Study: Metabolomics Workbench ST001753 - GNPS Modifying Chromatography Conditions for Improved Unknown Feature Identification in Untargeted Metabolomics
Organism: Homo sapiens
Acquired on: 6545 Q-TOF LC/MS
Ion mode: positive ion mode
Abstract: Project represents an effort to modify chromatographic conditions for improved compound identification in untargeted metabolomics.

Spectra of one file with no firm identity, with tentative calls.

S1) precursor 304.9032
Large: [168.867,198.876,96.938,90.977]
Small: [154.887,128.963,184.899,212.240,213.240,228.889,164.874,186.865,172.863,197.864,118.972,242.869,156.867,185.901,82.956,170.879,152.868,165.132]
Likely inorganic or metal-containing ion. (p = 0.80)

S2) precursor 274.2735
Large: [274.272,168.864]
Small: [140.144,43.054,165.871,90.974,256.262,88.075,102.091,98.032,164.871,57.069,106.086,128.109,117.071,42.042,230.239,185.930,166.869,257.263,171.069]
Ion formula C16H36NO2+; adduct and structure open.

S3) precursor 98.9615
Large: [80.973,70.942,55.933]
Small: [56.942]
Likely inorganic or metal-containing ion. (p = 0.80)

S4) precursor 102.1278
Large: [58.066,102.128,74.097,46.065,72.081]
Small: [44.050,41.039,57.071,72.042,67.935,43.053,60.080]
[M+H]+ of C6H15N, probably Triethylamine, CCN(CC)CC. Likely class: Organonitrogen compounds. (p = 0.80).
Assigned peaks: 44.050 = C2H6N+ (C4H10 lost) | 46.065 = C2H8N+ (C4H8 lost) | 58.066 = C3H8N+ (C3H8 lost) | 72.081 = C4H10N+ (C2H6 lost) | 74.097 = C4H12N+ (C2H4 lost) | 102.128 = C6H16N+ precursor
Structure candidates for C6H15N [M+H]+, most likely first: Triethylamine, CCN(CC)CC 0.80 | something else 0.20

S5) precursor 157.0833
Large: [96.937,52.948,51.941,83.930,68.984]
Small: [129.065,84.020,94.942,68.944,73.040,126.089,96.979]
Likely inorganic or metal-containing ion. (p = 0.80)

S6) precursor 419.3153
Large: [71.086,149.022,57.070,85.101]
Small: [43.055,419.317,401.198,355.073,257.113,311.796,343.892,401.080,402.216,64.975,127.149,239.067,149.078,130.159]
Tentative composition C26H43O4+. The call may need more than this one scan. (p = 0.71).
Assigned peaks: 43.055 = C3H7+ | 57.070 = C4H9+ | 71.086 = C5H11+ | 85.101 = C6H13+ | 419.317 = C26H43O4+ precursor

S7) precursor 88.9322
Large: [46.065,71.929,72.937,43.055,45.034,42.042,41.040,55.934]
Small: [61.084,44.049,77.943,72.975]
Likely iron adduct ion: FeHO2+. (p = 0.97)

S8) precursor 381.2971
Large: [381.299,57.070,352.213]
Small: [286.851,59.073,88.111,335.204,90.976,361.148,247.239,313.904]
Fragments with one fitting formula: 88.111 C5H14N+, 57.070 C4H9+. No formula scored well. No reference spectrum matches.
